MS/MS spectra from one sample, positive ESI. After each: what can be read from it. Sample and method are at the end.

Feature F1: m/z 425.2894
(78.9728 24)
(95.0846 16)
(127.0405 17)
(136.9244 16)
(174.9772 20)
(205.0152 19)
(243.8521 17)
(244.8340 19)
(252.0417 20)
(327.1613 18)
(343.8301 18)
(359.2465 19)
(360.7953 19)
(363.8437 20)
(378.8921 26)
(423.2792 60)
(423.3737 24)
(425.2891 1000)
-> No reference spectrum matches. No formula scored well. Eluted at 639 s.

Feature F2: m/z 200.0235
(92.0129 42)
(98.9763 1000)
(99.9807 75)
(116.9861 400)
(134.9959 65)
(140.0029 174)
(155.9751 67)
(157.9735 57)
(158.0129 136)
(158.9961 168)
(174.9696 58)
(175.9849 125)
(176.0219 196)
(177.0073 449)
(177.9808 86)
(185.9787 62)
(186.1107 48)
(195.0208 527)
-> Reads as calcium adduct ion (CaC6H10NO4+). Eluted at 18 s.

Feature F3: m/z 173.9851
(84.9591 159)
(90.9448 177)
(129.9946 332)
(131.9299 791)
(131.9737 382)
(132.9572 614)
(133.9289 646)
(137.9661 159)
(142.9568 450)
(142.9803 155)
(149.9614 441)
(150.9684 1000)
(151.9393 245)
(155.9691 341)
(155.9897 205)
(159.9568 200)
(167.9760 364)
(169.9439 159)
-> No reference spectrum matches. No formula scored well. Losses from the precursor: C2H2O to 131.9737, CO2 to 129.9946. Eluted at 810 s.

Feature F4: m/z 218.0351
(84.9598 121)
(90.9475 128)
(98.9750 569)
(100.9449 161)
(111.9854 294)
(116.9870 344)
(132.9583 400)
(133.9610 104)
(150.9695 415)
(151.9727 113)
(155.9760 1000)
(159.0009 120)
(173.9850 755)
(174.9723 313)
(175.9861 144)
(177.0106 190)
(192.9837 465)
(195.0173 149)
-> Likely inorganic or metal-containing ion. A better scan would help confirm this. Eluted at 900 s.

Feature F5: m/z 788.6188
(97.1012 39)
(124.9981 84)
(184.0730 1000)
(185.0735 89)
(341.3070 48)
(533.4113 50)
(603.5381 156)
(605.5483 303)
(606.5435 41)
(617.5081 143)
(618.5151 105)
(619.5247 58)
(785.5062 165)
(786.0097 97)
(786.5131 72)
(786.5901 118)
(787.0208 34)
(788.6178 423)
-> Main product ions: 619.5247 C39H71O5+, 618.5151 C35H73NO5P+, 605.5483 C39H73O4+, 184.0730 C5H15NO4P+. Likely formula C44H86NO8P ([M+H]+, ion C44H87NO8P+). Eluted at 769 s.

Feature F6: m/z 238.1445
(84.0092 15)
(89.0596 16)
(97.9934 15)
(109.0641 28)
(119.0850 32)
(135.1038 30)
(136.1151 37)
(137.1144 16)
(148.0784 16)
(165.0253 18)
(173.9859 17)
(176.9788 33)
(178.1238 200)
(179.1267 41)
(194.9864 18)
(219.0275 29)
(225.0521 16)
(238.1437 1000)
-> Ion formula probably C13H20NO3+. A better scan would help confirm this. Eluted at 385 s.

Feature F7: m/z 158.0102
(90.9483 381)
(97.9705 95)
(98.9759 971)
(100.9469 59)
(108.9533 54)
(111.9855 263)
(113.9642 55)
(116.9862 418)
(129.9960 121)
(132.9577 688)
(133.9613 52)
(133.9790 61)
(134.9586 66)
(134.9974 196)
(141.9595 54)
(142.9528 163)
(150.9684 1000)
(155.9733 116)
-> Likely inorganic or metal-containing ion. Eluted at 900 s.

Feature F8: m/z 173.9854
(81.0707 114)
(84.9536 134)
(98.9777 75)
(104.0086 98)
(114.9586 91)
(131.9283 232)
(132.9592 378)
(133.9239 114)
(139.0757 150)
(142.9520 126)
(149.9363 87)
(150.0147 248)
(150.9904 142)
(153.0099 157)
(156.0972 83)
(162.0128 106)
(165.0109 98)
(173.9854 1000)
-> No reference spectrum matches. No formula scored well. Eluted at 245 s.

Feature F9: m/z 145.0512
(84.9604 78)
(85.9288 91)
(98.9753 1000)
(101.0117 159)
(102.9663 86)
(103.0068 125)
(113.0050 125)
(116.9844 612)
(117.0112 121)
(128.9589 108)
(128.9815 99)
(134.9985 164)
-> Likely inorganic or metal-containing ion. A better scan would help confirm this. Eluted at 43 s.

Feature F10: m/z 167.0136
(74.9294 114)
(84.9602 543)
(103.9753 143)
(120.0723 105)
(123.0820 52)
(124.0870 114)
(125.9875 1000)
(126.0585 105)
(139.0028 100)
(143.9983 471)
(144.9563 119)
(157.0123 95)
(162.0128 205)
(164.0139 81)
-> Reads as manganese adduct ion (MnC6H10NO+). Eluted at 387 s.

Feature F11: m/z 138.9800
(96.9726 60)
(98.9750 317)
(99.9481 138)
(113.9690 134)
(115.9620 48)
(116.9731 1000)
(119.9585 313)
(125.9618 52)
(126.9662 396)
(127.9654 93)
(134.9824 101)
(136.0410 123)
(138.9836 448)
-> Likely inorganic or metal-containing ion. Eluted at 801 s.

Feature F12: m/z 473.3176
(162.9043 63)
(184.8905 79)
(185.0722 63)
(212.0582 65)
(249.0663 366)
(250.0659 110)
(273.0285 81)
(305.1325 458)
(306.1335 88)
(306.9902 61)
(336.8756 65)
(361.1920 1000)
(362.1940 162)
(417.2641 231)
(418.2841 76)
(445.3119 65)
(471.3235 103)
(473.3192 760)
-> Likely formula C29H45O3P ([M+H]+, ion C29H46O3P+). A better scan would help confirm this. Eluted at 723 s.
Structure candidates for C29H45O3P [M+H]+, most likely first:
24% bis(2,4-ditert-butylphenyl) methyl phosphite, COP(Oc1ccc(C(C)(C)C)cc1C(C)(C)C)Oc1ccc(C(C)(C)C)cc1C(C)(C)C
7% CC(C)(C)c1ccc(OP(C)(=O)Oc2ccc(C(C)(C)C)cc2C(C)(C)C)c(C(C)(C)C)c1
3% Cc1cc(C(C)(C)C)c(OP(O)Oc2ccc(C(C)(C)C)cc2C(C)(C)C)c(C(C)(C)C)c1
66% something else

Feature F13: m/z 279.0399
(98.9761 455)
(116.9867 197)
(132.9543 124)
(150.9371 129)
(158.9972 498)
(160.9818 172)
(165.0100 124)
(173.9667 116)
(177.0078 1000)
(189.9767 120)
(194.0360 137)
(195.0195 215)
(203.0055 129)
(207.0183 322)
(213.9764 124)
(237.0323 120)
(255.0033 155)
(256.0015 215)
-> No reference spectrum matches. No formula scored well. Losses from the precursor: C6H10O5 to 116.9867, C6H12O6 to 98.9761. Eluted at 28 s.

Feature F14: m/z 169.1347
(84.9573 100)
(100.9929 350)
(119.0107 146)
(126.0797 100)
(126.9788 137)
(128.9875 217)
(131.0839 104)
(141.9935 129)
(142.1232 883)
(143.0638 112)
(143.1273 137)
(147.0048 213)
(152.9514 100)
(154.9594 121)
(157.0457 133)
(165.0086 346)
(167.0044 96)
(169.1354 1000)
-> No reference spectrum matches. No formula scored well. Losses from the precursor: HCN to 142.1232. Eluted at 261 s.

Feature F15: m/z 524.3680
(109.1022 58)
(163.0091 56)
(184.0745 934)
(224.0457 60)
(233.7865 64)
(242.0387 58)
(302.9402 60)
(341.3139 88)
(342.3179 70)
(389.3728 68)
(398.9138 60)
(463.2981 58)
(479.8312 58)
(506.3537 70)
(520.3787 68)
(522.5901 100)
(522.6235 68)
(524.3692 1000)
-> Ion formula C26H55NO7P+; adduct and structure open. A better scan would help confirm this. Eluted at 555 s.

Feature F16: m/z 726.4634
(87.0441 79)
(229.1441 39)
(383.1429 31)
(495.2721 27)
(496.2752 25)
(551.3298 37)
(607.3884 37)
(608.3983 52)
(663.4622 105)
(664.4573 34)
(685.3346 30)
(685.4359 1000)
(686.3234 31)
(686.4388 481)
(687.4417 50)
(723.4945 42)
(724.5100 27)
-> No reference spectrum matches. Tentative formulas, best first: C35H68NO14+ 0.19. Eluted at 749 s.

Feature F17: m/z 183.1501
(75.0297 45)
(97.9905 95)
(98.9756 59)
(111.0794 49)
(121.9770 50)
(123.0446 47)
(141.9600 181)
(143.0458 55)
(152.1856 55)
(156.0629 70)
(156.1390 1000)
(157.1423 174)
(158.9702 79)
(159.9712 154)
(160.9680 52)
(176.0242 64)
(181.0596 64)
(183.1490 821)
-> Ion formula C10H19N2O+; adduct and structure open. A better scan would help confirm this. Eluted at 320 s.

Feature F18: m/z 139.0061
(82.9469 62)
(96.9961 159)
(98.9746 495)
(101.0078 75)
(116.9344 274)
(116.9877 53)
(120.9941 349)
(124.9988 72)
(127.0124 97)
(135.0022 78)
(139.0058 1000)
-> Fragment formulas: 120.9941 C3H5O3S+, 98.9746 H3O4S+, 96.9961 CH5O3S+. Ion formula probably C3H7O4S+. Eluted at 16 s.

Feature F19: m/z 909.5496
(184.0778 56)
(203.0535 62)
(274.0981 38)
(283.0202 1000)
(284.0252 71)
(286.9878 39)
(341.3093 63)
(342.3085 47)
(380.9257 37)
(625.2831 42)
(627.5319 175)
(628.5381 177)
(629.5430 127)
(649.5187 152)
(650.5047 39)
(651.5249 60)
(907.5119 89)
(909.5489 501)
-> Tentatively the lipid PI 38:4 (C47H83O13P, [M+Na]+). Eluted at 614 s.

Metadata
Acquired on: maXis
Run details: run type: blank
Data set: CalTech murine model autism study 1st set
